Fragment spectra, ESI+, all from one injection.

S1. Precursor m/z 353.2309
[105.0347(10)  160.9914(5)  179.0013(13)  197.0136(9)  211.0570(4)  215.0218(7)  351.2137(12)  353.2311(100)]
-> Tentative composition C18H34NaO5+. This scan alone may not settle the call. Retention 4.6 min.

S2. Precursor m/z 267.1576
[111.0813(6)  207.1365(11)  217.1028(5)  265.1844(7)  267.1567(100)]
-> Tentative composition C15H23O4+. This scan alone may not settle the call. Estimated probability 0.88. Retention 4.7 min.

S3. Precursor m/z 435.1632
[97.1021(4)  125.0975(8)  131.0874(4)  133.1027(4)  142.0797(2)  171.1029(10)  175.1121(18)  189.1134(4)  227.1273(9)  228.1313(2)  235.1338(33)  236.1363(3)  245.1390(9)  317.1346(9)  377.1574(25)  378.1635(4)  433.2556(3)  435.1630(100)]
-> Tentative composition C20H28NaO9+. This scan alone may not settle the call. Estimated probability 0.74. Retention 4.7 min.

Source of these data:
Organism or sample type: Homo sapiens
Acquired on: maXis
Run details: clinical group: pregnant; treatment: before probiotic supplement; method: C18 RP-UHPLC, positive, Bruker maXis Impact; material: rectal swab
Title: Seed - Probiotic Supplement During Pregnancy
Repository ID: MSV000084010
